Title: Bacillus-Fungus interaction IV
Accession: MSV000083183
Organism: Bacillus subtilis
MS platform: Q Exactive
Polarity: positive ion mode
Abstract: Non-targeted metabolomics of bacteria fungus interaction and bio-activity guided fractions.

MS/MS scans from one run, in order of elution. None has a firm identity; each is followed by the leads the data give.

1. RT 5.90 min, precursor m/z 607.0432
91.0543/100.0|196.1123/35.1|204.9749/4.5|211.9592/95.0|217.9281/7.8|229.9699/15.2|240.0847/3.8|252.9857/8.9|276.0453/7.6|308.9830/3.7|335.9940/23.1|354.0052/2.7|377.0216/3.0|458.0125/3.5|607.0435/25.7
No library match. No confident formula. By mass alone: 91.0543 C7H7+. Often a marker: 91.0543 (benzyl or tropylium); isomers are possible.

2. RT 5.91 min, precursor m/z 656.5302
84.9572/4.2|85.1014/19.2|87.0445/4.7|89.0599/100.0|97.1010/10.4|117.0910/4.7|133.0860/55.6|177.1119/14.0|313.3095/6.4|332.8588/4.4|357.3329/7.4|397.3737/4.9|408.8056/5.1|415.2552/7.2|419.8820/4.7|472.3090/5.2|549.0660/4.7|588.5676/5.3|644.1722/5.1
[M+NH4]+ of C34H70O10; a weak lead is CCCCCCCCCCCCCCCCOCCOCCOCCOCCOCCOCCOCCOCCOCCO or something close to it. Likely class: Organooxygen compounds.
Possible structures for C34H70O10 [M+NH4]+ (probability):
CCCCCCCCCCCCCCCCOCCOCCOCCOCCOCCOCCOCCOCCOCCO 0.65
not listed 0.35
Peak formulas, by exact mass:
m/z 85.1014 C6H13+
m/z 87.0445 C4H7O2+
m/z 97.1010 C7H13+
m/z 117.0910 C6H13O2+
m/z 313.3095 C20H41O2+
m/z 415.2552 C18H39O10+

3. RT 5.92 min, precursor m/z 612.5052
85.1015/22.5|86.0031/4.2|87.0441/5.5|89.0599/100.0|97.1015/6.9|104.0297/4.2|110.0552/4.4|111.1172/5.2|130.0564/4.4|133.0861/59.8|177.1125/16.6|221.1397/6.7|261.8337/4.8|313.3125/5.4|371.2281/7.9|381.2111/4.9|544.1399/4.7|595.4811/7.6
[M+NH4]+ of C32H66O9; a weak lead is CCCCCCCCCCCCCCCCOCCOCCOCCOCCOCCOCCOCCOCCO or something close to it. Likely class: Organooxygen compounds.
Possible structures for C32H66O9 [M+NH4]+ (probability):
CCCCCCCCCCCCCCCCOCCOCCOCCOCCOCCOCCOCCOCCO 0.53
not listed 0.47
Peak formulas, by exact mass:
m/z 85.1015 C6H13+
m/z 87.0441 C4H7O2+
m/z 97.1015 C7H13+
m/z 111.1172 C8H15+
m/z 371.2281 C16H35O9+

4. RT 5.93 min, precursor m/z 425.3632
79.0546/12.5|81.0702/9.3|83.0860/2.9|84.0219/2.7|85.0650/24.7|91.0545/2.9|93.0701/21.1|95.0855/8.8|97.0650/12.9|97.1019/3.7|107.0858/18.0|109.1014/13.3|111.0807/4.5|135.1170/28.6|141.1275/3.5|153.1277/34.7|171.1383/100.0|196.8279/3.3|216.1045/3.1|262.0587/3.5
Tentative composition C26H49O4+.
Possible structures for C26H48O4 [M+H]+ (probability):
7-[(Z)-hexadec-9-enoyl]oxydecanoic acid, CCCCCCC=CCCCCCCCC(=O)OC(CCC)CCCCCC(=O)O 0.05
CCCCCC1OC1CC1OC1CCCCCCCC(=O)OCC(CC)CCCC 0.04
CCCCCCCCC=CCCCCCCCC(=O)OCCCCCCCC(=O)O (in silico) 0.04
not listed 0.87
Peak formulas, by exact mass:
m/z 79.0546 C6H7+
m/z 81.0702 C6H9+
m/z 85.0650 C5H9O+
m/z 93.0701 C7H9+
m/z 95.0855 C7H11+
m/z 97.0650 C6H9O+
m/z 107.0858 C8H11+
m/z 109.1014 C8H13+
m/z 111.0807 C7H11O+
m/z 135.1170 C10H15+
m/z 153.1277 C10H17O+
m/z 171.1383 C10H19O2+

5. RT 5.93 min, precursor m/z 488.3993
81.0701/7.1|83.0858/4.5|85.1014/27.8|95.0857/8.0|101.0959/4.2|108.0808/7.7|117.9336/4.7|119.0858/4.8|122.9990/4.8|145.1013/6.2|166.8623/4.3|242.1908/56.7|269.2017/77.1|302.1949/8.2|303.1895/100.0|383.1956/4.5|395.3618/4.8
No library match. No confident formula. By mass alone: 145.1013 C11H13+, 108.0808 C7H10N+, 95.0857 C7H11+, 85.1014 C6H13+, 81.0701 C6H9+.

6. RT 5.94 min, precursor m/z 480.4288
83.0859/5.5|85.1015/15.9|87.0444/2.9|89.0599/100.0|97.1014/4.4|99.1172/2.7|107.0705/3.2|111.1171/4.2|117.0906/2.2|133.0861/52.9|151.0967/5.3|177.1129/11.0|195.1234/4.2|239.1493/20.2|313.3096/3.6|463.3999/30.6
[M+NH4]+ of C26H54O6; a weak lead is 2-[2-[2-[2-(2-hexadecoxyethoxy)ethoxy]ethoxy]ethoxy]ethanol, CCCCCCCCCCCCCCCCOCCOCCOCCOCCOCCO or something close to it. Likely class: Organooxygen compounds.
Possible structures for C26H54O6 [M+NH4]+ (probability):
2-[2-[2-[2-(2-hexadecoxyethoxy)ethoxy]ethoxy]ethoxy]ethanol, CCCCCCCCCCCCCCCCOCCOCCOCCOCCOCCO 0.69
not listed 0.31
Peak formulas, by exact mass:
m/z 83.0859 C6H11+
m/z 85.1015 C6H13+
m/z 97.1014 C7H13+
m/z 111.1171 C8H15+
m/z 151.0967 C6H15O4+
m/z 195.1234 C8H19O5+
m/z 239.1493 C10H23O6+
m/z 463.3999 C26H55O6+ (NH3 lost)

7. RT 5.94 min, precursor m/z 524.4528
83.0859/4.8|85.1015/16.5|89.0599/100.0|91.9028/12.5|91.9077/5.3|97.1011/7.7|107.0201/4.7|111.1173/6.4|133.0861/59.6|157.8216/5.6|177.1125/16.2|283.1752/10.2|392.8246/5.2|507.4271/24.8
[M+NH4]+ of C28H58O7; a weak lead is CCCCCCCCCCCCCCCCOCCOCCOCCOCCOCCOCCO or something close to it. Likely class: Organooxygen compounds.
Possible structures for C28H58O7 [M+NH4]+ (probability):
CCCCCCCCCCCCCCCCOCCOCCOCCOCCOCCOCCO 0.55
not listed 0.45
Peak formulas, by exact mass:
m/z 83.0859 C6H11+
m/z 85.1015 C6H13+
m/z 97.1011 C7H13+
m/z 111.1173 C8H15+
m/z 283.1752 C12H27O7+
m/z 507.4271 C28H59O7+ (NH3 lost)

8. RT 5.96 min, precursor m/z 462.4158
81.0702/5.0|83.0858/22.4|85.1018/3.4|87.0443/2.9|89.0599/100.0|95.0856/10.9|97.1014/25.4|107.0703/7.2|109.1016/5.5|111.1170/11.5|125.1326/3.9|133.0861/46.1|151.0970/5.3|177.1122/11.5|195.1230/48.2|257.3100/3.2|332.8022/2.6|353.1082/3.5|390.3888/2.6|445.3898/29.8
[M+NH4]+ of C26H52O5; a weak lead is 2-[2-[2-(2-octadec-9-enoxyethoxy)ethoxy]ethoxy]ethanol, CCCCCCCCC=CCCCCCCCCOCCOCCOCCOCCO or something close to it. Likely class: Organooxygen compounds.
Possible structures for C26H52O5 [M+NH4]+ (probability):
2-[2-[2-(2-octadec-9-enoxyethoxy)ethoxy]ethoxy]ethanol, CCCCCCCCC=CCCCCCCCCOCCOCCOCCOCCO 0.63
not listed 0.37
Peak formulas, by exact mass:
m/z 81.0702 C6H9+
m/z 83.0858 C6H11+
m/z 95.0856 C7H11+
m/z 97.1014 C7H13+
m/z 107.0703 C4H11O3+
m/z 109.1016 C8H13+
m/z 111.1170 C8H15+
m/z 151.0970 C6H15O4+
m/z 195.1230 C8H19O5+
m/z 445.3898 C26H53O5+ (NH3 lost)

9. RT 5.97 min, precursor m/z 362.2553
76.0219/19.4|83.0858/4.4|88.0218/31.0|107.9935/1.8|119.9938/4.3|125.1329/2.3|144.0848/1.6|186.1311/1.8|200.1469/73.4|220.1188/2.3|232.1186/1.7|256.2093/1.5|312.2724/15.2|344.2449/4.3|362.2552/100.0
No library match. Candidate ion formulas, none certain: C19H40NOS2+ (score 0.26, explains 90%). By mass alone: 83.0858 C6H11+.

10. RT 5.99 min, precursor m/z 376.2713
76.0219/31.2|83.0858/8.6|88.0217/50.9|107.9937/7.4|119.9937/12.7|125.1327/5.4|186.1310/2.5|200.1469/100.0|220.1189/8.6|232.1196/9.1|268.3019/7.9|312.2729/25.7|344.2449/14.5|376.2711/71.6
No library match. No confident formula. Neutral losses: CH4O to 344.2449. By mass alone: 125.1327 C9H17+, 83.0858 C6H11+.

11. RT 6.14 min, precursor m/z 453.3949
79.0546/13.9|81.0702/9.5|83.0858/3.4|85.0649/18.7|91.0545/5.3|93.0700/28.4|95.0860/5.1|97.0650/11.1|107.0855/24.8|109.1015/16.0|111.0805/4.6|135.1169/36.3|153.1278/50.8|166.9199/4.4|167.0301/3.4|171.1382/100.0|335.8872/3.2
Tentative composition C28H53O4+.
Peak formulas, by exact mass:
m/z 79.0546 C6H7+
m/z 81.0702 C6H9+
m/z 85.0649 C5H9O+
m/z 91.0545 C7H7+
m/z 93.0700 C7H9+
m/z 95.0860 C7H11+
m/z 97.0650 C6H9O+
m/z 107.0855 C8H11+
m/z 109.1015 C8H13+
m/z 111.0805 C7H11O+
m/z 135.1169 C10H15+
m/z 153.1278 C10H17O+
m/z 171.1382 C10H19O2+

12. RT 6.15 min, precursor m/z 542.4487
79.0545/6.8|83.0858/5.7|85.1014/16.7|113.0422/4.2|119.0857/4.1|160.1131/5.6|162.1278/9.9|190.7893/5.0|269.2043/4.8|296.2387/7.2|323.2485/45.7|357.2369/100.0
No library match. No confident formula. By mass alone: 162.1278 C11H16N+, 85.1014 C6H13+, 83.0858 C6H11+, 79.0545 C6H7+.

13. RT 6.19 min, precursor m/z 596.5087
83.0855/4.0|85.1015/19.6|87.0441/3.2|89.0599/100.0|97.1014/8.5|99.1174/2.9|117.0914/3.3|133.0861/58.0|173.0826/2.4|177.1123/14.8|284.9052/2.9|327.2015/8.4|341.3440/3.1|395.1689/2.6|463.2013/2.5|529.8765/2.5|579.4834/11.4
[M+NH4]+ of C32H66O8; a weak lead is CCCCCCCCCCCCCCCCCCOCCOCCOCCOCCOCCOCCOCCO or something close to it. Likely class: Organooxygen compounds.
Possible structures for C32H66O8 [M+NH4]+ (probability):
CCCCCCCCCCCCCCCCCCOCCOCCOCCOCCOCCOCCOCCO 0.64
not listed 0.36
Peak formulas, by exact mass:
m/z 85.1015 C6H13+
m/z 97.1014 C7H13+
m/z 327.2015 C14H31O8+
m/z 579.4834 C32H67O8+ (NH3 lost)

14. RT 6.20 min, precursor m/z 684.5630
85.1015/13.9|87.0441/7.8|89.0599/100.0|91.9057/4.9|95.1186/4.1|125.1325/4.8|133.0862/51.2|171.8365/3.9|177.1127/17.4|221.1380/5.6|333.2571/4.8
[M+NH4]+ of C36H74O10; probably CCCCCCCCCCCCCCCCCCOCCOCCOCCOCCOCCOCCOCCOCCOCCO or a near isomer. Likely class: Organooxygen compounds.
Possible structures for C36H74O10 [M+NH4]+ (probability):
CCCCCCCCCCCCCCCCCCOCCOCCOCCOCCOCCOCCOCCOCCOCCO 0.71
not listed 0.29
Peak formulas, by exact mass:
m/z 85.1015 C6H13+
m/z 87.0441 C4H7O2+
m/z 125.1325 C9H17+
m/z 333.2571 C25H33+

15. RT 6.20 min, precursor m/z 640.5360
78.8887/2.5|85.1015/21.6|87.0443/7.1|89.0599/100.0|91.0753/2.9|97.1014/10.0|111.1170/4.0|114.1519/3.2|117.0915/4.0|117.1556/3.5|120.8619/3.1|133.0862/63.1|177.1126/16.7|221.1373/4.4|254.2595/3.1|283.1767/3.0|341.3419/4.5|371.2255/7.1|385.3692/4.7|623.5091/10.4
[M+NH4]+ of C34H70O9; a weak lead is CCCCCCCCCCCCCCCCCCOCCOCCOCCOCCOCCOCCOCCOCCO or something close to it. Likely class: Organooxygen compounds.
Possible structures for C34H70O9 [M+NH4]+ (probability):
CCCCCCCCCCCCCCCCCCOCCOCCOCCOCCOCCOCCOCCOCCO 0.63
not listed 0.37
Peak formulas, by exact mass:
m/z 85.1015 C6H13+
m/z 87.0443 C4H7O2+
m/z 97.1014 C7H13+
m/z 117.0915 C6H13O2+
m/z 341.3419 C22H45O2+
m/z 623.5091 C34H71O9+ (NH3 lost)

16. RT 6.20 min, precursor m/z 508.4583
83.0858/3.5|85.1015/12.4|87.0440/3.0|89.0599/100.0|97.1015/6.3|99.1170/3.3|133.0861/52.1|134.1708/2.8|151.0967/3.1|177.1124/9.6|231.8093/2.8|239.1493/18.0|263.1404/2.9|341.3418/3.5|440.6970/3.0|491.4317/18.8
[M+NH4]+ of C28H58O6; a weak lead is 2-[2-[2-[2-(2-octadecoxyethoxy)ethoxy]ethoxy]ethoxy]ethanol, CCCCCCCCCCCCCCCCCCOCCOCCOCCOCCOCCO or something close to it. Likely class: Organooxygen compounds.
Possible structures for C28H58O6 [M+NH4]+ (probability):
2-[2-[2-[2-(2-octadecoxyethoxy)ethoxy]ethoxy]ethoxy]ethanol, CCCCCCCCCCCCCCCCCCOCCOCCOCCOCCOCCO 0.60
not listed 0.40
Peak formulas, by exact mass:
m/z 85.1015 C6H13+
m/z 97.1015 C7H13+
m/z 239.1493 C10H23O6+
m/z 491.4317 C28H59O6+ (NH3 lost)
